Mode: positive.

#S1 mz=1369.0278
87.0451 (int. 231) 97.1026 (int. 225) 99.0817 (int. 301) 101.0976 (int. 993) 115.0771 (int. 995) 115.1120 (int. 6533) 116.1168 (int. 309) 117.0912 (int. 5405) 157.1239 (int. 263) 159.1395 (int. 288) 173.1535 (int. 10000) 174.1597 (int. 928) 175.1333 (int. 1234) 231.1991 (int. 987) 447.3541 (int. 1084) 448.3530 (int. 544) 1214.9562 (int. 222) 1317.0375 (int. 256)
Low-mass fragments fit 117.0912 C6H13O2+, 115.1120 C7H15O+. RT 7.2 min.

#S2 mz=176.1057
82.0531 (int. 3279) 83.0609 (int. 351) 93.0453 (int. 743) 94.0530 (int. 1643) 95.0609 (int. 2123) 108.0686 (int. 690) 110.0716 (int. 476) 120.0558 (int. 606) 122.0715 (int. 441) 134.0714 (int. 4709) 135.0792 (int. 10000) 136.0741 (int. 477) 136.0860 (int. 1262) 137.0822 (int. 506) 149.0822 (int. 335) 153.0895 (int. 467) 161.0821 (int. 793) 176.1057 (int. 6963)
Low-mass fragments fit 161.0821 C8H9N4+, 137.0822 C6H9N4+, 134.0714 C7H8N3+, 120.0558 C6H6N3+. RT 7.0 min.

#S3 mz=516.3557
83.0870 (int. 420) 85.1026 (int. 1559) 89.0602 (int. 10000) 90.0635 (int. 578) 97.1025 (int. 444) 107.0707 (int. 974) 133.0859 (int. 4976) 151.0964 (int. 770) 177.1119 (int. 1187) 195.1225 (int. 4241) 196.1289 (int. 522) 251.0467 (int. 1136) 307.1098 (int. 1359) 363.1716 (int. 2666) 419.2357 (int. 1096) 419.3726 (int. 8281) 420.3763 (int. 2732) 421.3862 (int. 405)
Tentatively CCCCCCCCCCCCCCCCOCCOCCOCCOCCOS(=O)(=O)O or a related isomer (C24H50O8S, [M+NH4]+). Class: Organic sulfuric acids and derivatives. Estimated probability 0.61. RT 6.5 min.
Ranked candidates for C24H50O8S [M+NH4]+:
- CCCCCCCCCCCCCCCCOCCOCCOCCOCCOS(=O)(=O)O (61%)
- other (39%)
Peak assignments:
- 419.3726: C24H51O5+
- 195.1225: C8H19O5+
- 177.1119: C8H17O4+
- 151.0964: C6H15O4+
- 107.0707: C4H11O3+
- 89.0602: C4H9O2+

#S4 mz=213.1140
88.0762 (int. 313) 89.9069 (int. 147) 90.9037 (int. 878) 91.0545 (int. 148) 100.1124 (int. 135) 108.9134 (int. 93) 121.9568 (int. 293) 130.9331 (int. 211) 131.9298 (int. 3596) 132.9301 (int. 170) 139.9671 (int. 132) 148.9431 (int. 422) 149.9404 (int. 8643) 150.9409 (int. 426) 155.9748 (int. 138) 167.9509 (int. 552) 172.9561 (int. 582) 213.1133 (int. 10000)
Likely inorganic or metal-containing ion. Estimated probability 0.80. RT 7.8 min.

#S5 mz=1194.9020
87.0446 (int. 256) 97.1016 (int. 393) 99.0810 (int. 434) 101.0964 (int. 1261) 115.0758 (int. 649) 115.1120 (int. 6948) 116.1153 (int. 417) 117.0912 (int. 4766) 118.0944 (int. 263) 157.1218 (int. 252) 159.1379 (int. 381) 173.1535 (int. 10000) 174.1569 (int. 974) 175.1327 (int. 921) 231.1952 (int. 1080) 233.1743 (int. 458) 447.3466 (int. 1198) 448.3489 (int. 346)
Low-mass fragments fit 117.0912 C6H13O2+, 115.1120 C7H15O+, 115.0758 C6H11O2+, 101.0964 C6H13O+. RT 6.5 min.

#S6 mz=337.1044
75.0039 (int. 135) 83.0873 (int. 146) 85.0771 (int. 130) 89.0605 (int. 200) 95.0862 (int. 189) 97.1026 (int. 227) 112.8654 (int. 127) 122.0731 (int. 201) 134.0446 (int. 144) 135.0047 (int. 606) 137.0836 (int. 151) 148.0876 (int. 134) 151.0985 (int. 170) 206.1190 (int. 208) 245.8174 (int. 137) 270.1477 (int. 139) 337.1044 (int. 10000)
The ion is C18H18NaO5+. A better scan would help confirm this. RT 7.5 min.

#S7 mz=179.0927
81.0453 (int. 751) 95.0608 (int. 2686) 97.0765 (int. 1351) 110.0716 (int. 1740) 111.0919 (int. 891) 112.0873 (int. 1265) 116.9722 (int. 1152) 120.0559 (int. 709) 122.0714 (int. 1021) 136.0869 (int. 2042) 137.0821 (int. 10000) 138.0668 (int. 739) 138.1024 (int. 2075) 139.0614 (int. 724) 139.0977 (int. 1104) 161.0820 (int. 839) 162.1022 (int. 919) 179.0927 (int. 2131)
Likely formula C8H10N4O ([M+H]+, ion C8H11N4O+). Estimated probability 0.83. RT 7.4 min.
Peak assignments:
- 179.0927: C8H11N4O+ (precursor)
- 161.0820: C8H9N4+
- 139.0614: C5H7N4O+
- 138.0668: C6H8N3O+
- 137.0821: C6H9N4+
- 136.0869: C7H10N3+
- 122.0714: C6H8N3+
- 120.0559: C6H6N3+
- 112.0873: C5H10N3+
- 111.0919: C6H11N2+
- 110.0716: C5H8N3+
- 97.0765: C5H9N2+
- 95.0608: C5H7N2+
- 81.0453: C4H5N2+

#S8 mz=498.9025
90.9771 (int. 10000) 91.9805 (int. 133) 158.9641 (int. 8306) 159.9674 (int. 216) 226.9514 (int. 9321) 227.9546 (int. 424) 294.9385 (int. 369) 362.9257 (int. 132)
Probably not a sample metabolite as such: salt cluster ion, C7H3O10F6Na6+. Estimated probability 0.96. RT 7.7 min.

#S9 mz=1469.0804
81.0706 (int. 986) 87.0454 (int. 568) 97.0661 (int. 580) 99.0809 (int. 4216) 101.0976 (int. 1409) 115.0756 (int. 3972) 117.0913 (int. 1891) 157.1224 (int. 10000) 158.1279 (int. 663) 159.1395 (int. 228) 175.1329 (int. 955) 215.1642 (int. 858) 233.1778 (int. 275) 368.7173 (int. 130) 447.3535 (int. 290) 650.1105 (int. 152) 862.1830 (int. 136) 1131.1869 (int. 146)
Low-mass fragments fit 157.1224 C9H17O2+, 117.0913 C6H13O2+, 115.0756 C6H11O2+, 99.0809 C6H11O+, 81.0706 C6H9+. RT 7.0 min.

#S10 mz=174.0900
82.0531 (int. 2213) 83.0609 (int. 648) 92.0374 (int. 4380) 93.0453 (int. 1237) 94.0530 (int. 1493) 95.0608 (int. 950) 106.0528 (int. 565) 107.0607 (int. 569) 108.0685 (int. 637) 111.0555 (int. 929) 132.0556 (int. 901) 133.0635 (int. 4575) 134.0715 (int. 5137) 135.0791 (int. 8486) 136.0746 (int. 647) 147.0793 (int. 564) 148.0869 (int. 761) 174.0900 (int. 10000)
Low-mass fragments fit 134.0715 C7H8N3+, 132.0556 C7H6N3+, 107.0607 C6H7N2+. RT 7.3 min.

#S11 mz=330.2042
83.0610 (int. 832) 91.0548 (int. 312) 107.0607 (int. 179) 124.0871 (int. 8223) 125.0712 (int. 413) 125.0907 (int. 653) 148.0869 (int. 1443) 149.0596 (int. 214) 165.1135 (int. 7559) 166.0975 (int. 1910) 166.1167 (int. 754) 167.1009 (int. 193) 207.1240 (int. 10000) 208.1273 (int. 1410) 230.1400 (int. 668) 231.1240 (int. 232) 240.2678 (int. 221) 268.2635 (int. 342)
Low-mass fragments fit 166.0975 C8H12N3O+, 165.1135 C8H13N4+, 124.0871 C6H10N3+, 83.0610 C4H7N2+. RT 7.8 min.

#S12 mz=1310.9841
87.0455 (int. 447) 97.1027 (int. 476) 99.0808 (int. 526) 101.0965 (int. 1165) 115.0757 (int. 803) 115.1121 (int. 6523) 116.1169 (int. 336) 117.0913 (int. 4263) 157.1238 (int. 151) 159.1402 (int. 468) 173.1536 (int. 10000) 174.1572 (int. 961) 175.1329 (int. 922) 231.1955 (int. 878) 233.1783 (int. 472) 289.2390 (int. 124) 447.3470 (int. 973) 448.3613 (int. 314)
Low-mass fragments fit 117.0913 C6H13O2+, 115.1121 C7H15O+, 115.0757 C6H11O2+, 101.0965 C6H13O+, 99.0808 C6H11O+. RT 7.0 min.

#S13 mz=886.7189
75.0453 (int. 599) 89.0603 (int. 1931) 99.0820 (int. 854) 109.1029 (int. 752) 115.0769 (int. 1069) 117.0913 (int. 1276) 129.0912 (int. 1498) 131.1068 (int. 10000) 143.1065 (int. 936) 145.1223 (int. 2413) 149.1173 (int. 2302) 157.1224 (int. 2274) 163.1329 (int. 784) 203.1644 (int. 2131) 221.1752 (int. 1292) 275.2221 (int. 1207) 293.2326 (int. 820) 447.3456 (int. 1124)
Best ion formula, uncertain: C47H100NO13+. Class: Organooxygen compounds. A better scan would help confirm this. Estimated probability 0.74. RT 6.8 min.
Peak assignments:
- 447.3456: C28H47O4+
- 293.2326: C15H33O5+
- 275.2221: C15H31O4+
- 221.1752: C11H25O4+
- 203.1644: C11H23O3+
- 163.1329: C8H19O3+
- 157.1224: C9H17O2+
- 149.1173: C7H17O3+
- 145.1223: C8H17O2+
- 143.1065: C8H15O2+
- 131.1068: C7H15O2+
- 129.0912: C7H13O2+
- 117.0913: C6H13O2+

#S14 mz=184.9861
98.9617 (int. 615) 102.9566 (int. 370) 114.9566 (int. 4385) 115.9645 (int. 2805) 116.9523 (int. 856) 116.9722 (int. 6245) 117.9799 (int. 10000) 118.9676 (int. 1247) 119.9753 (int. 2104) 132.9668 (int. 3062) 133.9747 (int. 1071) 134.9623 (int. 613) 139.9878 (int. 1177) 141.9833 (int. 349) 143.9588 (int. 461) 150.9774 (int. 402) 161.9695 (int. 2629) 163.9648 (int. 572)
Likely inorganic or metal-containing ion. Estimated probability 0.80. RT 7.8 min.

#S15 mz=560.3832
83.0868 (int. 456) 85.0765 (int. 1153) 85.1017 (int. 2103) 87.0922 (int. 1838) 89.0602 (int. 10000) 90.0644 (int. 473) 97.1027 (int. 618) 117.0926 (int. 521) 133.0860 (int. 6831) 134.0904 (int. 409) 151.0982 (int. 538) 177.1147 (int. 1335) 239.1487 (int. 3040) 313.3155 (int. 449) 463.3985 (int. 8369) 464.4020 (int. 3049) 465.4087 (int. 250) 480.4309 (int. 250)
Tentatively CCCCCCCCCCCCCCCCOCCOCCOCCOCCOCCOS(=O)(=O)O or a related isomer (C26H54O9S, [M+NH4]+). Class: Organic sulfuric acids and derivatives. Estimated probability 0.55. RT 6.6 min.
Ranked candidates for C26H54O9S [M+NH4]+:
- CCCCCCCCCCCCCCCCOCCOCCOCCOCCOCCOS(=O)(=O)O (55%)
- CCCCCCCCC(CCCCCC)COCCOCCOCCOCCOCCOS(=O)(=O)O (5%)
- other (40%)
Peak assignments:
- 463.3985: C26H55O6+
- 239.1487: C10H23O6+
- 177.1147: C11H15NO+•
- 89.0602: C4H9O2+
- 85.1017: C6H13+

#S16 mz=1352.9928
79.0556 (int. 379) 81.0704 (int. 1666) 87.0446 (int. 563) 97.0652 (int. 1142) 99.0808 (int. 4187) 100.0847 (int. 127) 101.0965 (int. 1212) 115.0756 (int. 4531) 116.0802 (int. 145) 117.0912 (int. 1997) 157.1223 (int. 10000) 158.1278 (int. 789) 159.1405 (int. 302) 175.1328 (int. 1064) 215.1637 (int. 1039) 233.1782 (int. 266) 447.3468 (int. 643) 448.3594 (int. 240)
Low-mass fragments fit 157.1223 C9H17O2+, 117.0912 C6H13O2+, 115.0756 C6H11O2+, 101.0965 C6H13O+, 99.0808 C6H11O+, 97.0652 C6H9O+, 87.0446 C4H7O2+, 81.0704 C6H9+. RT 6.5 min.

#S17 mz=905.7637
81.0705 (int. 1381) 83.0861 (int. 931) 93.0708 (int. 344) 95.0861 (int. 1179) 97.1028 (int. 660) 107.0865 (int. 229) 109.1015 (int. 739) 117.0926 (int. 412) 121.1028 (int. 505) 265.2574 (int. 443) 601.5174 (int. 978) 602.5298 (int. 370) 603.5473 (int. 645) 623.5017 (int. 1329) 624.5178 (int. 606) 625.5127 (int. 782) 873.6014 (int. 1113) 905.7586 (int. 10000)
Best ion formula, uncertain: C59H101O6+. RT 7.4 min.
Peak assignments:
- 905.7586: C59H101O6+ (precursor)
- 623.5017: C41H67O4+
- 602.5298: C39H70O4+•
- 601.5174: C39H69O4+
- 109.1015: C8H13+
- 107.0865: C8H11+
- 95.0861: C7H11+
- 93.0708: C7H9+
- 83.0861: C6H11+
- 81.0705: C6H9+

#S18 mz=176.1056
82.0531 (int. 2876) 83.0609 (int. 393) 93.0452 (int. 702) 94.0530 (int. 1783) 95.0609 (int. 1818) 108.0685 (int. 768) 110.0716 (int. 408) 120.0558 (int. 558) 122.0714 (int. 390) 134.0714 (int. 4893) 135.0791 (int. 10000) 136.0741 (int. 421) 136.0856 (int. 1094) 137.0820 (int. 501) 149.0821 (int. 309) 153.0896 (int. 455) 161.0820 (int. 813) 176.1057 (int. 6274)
Low-mass fragments fit 134.0714 C7H8N3+, 120.0558 C6H6N3+. RT 6.6 min.

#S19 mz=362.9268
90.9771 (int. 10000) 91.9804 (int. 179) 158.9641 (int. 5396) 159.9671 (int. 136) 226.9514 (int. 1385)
Probably not a sample metabolite as such: salt cluster ion, C5H5O10Na6+. Estimated probability 0.94. RT 7.7 min.

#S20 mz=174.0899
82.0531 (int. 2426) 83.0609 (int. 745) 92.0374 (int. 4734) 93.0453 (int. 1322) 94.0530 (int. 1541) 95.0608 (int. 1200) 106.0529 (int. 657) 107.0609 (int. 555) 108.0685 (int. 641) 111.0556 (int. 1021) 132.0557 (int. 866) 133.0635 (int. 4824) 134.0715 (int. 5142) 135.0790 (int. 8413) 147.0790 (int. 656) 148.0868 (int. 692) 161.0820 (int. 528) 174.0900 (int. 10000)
Low-mass fragments fit 134.0715 C7H8N3+, 132.0557 C7H6N3+, 107.0609 C6H7N2+, 95.0608 C5H7N2+. RT 6.6 min.

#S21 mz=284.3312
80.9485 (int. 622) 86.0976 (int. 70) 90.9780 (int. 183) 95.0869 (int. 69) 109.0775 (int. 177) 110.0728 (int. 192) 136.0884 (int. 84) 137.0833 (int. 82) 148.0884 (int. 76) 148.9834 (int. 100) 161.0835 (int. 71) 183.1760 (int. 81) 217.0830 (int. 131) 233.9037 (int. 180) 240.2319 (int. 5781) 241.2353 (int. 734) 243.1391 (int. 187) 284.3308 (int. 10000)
The ion is C19H42N+. A better scan would help confirm this. RT 7.6 min.

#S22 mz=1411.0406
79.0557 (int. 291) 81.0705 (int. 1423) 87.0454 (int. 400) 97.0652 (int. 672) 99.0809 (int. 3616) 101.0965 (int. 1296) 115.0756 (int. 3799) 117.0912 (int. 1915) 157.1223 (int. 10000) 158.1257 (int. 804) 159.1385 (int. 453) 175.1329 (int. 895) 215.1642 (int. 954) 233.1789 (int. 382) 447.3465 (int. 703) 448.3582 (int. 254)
Low-mass fragments fit 157.1223 C9H17O2+, 117.0912 C6H13O2+, 115.0756 C6H11O2+, 101.0965 C6H13O+, 99.0809 C6H11O+, 97.0652 C6H9O+, 81.0705 C6H9+. RT 6.7 min.

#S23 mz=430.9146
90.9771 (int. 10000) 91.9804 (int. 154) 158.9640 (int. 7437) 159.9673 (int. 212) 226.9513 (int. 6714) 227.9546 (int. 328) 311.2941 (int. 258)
Probably not a sample metabolite as such: salt cluster ion, C6H6O12Na7+. Estimated probability 0.84. RT 7.8 min.

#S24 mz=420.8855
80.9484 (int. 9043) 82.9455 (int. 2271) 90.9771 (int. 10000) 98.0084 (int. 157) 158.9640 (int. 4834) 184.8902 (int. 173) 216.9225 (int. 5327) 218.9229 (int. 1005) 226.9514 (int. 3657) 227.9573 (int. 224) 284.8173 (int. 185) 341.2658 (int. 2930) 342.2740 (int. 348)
Likely inorganic or metal-containing ion. Estimated probability 0.80. RT 7.8 min.

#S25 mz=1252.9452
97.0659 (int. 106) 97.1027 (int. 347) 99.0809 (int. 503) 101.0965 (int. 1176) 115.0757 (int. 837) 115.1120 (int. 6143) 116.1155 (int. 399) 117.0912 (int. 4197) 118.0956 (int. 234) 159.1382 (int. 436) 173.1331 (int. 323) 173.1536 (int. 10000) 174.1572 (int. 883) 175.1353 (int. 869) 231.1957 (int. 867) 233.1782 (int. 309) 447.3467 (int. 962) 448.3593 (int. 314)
Low-mass fragments fit 173.1536 C10H21O2+, 117.0912 C6H13O2+, 115.1120 C7H15O+, 115.0757 C6H11O2+, 101.0965 C6H13O+, 99.0809 C6H11O+. RT 6.7 min.

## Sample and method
Listed for the study as a whole: Homo sapiens, environmental samples
Acquired on: Orbitrap (Q-Exactive)
Study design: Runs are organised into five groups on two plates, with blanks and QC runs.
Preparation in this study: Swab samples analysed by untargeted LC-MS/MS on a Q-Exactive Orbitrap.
Material: swab
